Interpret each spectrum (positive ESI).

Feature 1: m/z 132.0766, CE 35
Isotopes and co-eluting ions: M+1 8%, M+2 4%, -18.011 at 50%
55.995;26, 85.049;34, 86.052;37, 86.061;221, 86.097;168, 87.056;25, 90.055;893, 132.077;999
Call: [M+H]+ of C4H9N3O2; best candidate, uncertain: Creatine, CN(CC(=O)O)C(=N)N. Class: Carboxylic acids and derivatives. Eluted at 9.5 min.
Candidates for C4H9N3O2 [M+H]+, with the chance of each: Creatine, CN(CC(=O)O)C(=N)N: 68%; something else: 32%
Peaks: 132.077: C4H10N3O2+ (precursor); 90.055: C3H8NO2+

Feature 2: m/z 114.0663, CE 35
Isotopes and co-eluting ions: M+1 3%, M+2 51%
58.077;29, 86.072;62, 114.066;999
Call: Composition C4H8N3O+; not identified further. A better scan would help confirm this. Eluted at 9.6 min.

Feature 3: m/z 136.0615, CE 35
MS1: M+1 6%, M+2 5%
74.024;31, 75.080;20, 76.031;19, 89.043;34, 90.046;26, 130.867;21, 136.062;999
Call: Best ion formula, uncertain: C5H6N5+. Eluted at 9.6 min.

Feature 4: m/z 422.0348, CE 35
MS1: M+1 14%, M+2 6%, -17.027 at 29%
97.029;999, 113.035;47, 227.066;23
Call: [M+NH4]+ of C9H14N2O12P2, probably Uridine 5'-diphosphate, O=c1ccn(C2OC(COP(=O)(O)OP(=O)(O)O)C(O)C2O)c(=O)[nH]1. Eluted at 9.6 min.
Candidates for C9H14N2O12P2 [M+NH4]+, with the chance of each: Uridine 5'-diphosphate, O=c1ccn(C2OC(COP(=O)(O)OP(=O)(O)O)C(O)C2O)c(=O)[nH]1: 88%; something else: 12%
Peaks: 113.035: C4H5N2O2+ (*n1ccc(=O)[nH]c1=O); 97.029: C5H5O2+

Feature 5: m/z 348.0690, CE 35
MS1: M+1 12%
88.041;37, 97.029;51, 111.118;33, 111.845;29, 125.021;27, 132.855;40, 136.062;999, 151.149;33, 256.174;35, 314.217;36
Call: [M+H]+ of C10H14N5O7P; best candidate, uncertain: adenosine 5'-monophosphate, Nc1ncnc2c1ncn2C1OC(COP(=O)(O)O)C(O)C1O. Eluted at 9.7 min.
Candidates for C10H14N5O7P [M+H]+, with the chance of each: adenosine 5'-monophosphate, Nc1ncnc2c1ncn2C1OC(COP(=O)(O)O)C(O)C1O: 55%; 2'-Deoxyguanosine 5'-monophosphate, Nc1nc(O)c2ncn(C3CC(O)C(COP(=O)(O)O)O3)c2n1: 19%; something else: 26%
Peaks: 136.062: C5H6N5+; 97.029: C5H5O2+

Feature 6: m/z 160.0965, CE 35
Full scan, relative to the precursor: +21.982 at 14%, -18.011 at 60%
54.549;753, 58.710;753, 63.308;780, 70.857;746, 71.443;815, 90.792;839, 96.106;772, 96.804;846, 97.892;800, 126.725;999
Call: Best ion formula, uncertain: C7H14NO3+. A better scan would help confirm this. Some main peaks are unassigned, so the spectrum may be mixed. Eluted at 9.8 min.

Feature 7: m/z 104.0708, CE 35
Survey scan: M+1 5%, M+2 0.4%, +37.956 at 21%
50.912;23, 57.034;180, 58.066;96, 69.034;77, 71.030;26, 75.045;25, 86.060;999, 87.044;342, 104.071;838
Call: [M+H]+ of C4H9NO2; best candidate, uncertain: 3-aminoisobutanoic acid, CC(CN)C(=O)O. Eluted at 9.8 min.
Candidates for C4H9NO2 [M+H]+, with the chance of each: 3-aminoisobutanoic acid, CC(CN)C(=O)O: 61%; something else: 39%
Peaks: 104.071: C4H10NO2+ (precursor); 87.044: C4H7O2+; 86.060: C4H8NO+; 69.034: C4H5O+; 58.066: C3H8N+; 57.034: C3H5O+

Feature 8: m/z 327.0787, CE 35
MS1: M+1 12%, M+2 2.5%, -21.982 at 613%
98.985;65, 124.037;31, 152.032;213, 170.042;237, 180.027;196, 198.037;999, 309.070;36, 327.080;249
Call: [M+Na]+ of C11H16N2O8; probably spaglumic acid, CC(=O)NC(CC(=O)O)C(=O)NC(CCC(=O)O)C(=O)O or a near isomer. Eluted at 9.8 min.
Candidates for C11H16N2O8 [M+Na]+, with the chance of each: spaglumic acid, CC(=O)NC(CC(=O)O)C(=O)NC(CCC(=O)O)C(=O)O: 83%; CC(=O)NC(CC(=O)NC(CCC(=O)O)C(=O)O)C(=O)O: 9%; something else: 8%
Peaks: 327.080: C11H16N2NaO8+ (precursor); 198.037: C6H9NNaO5+; 180.027: C6H7NNaO4+; 170.042: C5H9NNaO4+; 152.032: C5H7NNaO3+

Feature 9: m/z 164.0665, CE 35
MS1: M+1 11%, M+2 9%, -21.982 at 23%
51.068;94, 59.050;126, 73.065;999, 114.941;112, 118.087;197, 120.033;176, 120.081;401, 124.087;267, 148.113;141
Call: Not annotated. Eluted at 9.9 min.

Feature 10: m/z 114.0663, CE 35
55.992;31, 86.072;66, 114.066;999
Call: Composition C4H8N3O+; not identified further. A better scan would help confirm this. Eluted at 9.9 min.
Candidates, with the chance of each: Creatine, CN(CC(=O)O)C(=N)N as [M+H-H2O]+: 22%; Creatinine, CN1CC(=O)NC1=N as [M+H]+: 4%; 4-methyl-1,5-dihydro-1,2,4-triazole-3-carbaldehyde, CN1CNN=C1C=O as [M+H]+: 4%; something else: 70%
Peaks: 114.066: C4H8N3O+ (precursor); 86.072: C3H8N3+

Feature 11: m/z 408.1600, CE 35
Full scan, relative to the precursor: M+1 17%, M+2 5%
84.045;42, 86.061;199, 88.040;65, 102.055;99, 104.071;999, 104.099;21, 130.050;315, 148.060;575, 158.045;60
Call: Low-mass fragments fit 130.050 C5H8NO3+, 104.071 C4H10NO2+, 102.055 C4H8NO2+, 88.040 C3H6NO2+, 86.061 C4H8NO+. Eluted at 10.0 min.

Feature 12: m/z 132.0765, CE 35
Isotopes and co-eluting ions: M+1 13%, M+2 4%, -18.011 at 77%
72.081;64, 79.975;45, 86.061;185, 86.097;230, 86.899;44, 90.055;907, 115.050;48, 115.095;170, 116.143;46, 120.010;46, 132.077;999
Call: [M+H]+ of C4H9N3O2; best candidate, uncertain: Creatine, CN(CC(=O)O)C(=N)N. Class: Carboxylic acids and derivatives. Eluted at 10.0 min.
Candidates for C4H9N3O2 [M+H]+, with the chance of each: Creatine, CN(CC(=O)O)C(=N)N: 66%; something else: 34%
Peaks: 132.077: C4H10N3O2+ (precursor); 115.050: C4H7N2O2+; 90.055: C3H8NO2+

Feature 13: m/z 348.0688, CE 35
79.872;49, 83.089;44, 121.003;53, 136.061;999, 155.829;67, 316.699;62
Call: Ion C10H15N5O7P+, likely [M+H]+ of C10H14N5O7P; structure open. Eluted at 10.1 min.
Candidates for C10H14N5O7P [M+H]+, with the chance of each: 2'-Adenylic acid, Nc1ncnc2c1ncn2C1OC(CO)C(O)C1OP(=O)(O)O: 28%; 3'-AMP, Nc1ncnc2c1ncn2C1OC(CO)C(OP(=O)(O)O)C1O: 4%; something else: 68%

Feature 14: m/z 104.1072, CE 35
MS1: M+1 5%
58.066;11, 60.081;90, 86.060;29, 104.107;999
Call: [M]+ of C5H14NO, probably Choline, C[N+](C)(C)CCO. Class: Organonitrogen compounds. Eluted at 10.1 min.
Candidates for C5H14NO [M]+, with the chance of each: Choline, C[N+](C)(C)CCO: 89%; something else: 11%
Peaks: 104.107: C5H14NO+ (precursor); 60.081: C3H10N+ protonated trimethylamine; 58.066: C3H8N+ dimethyliminium

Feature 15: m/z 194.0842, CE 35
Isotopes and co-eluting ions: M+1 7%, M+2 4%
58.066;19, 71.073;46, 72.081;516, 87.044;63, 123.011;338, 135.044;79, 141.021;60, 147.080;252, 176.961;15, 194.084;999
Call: Best ion formula, uncertain: C7H16NO3S+. Eluted at 10.2 min.
Peaks: 194.084: C7H16NO3S+ (precursor); 123.011: C3H7O3S+; 87.044: C4H7O2+; 72.081: C4H10N+

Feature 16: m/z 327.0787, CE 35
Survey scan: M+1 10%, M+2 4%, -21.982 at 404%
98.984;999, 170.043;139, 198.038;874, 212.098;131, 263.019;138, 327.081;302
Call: Best ion formula, uncertain: C11H16N2NaO8+. Class: Carboxylic acids and derivatives. Eluted at 10.2 min.
Peaks: 327.081: C11H16N2NaO8+ (precursor); 198.038: C6H9NNaO5+; 170.043: C5H9NNaO4+

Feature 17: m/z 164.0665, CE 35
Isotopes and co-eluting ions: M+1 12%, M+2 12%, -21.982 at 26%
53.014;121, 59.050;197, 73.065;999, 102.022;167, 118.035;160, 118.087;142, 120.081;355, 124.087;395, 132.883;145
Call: Not annotated. Eluted at 10.3 min.

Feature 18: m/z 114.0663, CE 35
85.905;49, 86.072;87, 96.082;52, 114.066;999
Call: Best ion formula, uncertain: C4H8N3O+. Eluted at 10.3 min.

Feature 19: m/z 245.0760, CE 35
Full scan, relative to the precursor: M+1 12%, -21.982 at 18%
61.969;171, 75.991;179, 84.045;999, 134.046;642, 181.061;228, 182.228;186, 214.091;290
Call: Ion C9H13N2O6+, likely [M+H]+ of C9H12N2O6; structure open. Eluted at 10.3 min.
Candidates for C9H12N2O6 [M+H]+, with the chance of each: PyroGlu-Asp, O=C(O)CC(NC(=O)C1CCC(=O)N1)C(=O)O: 45%; something else: 55%
Peaks: 181.061: C8H9N2O3+; 134.046: C4H8NO4+; 84.045: C4H6NO+

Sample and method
Organism: Mus musculus
Instrument: Thermo Q Exactive Orbitrap
Study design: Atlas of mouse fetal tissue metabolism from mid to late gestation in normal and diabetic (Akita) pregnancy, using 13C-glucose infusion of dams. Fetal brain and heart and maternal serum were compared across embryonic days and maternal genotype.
Sample metadata: genotype: wild type dam; health: normal pregnancy (euglycemic); time: embryonic day 15; material: fetal brain; treatment: 13C-glucose infusion of dam for 3 hours
Dataset: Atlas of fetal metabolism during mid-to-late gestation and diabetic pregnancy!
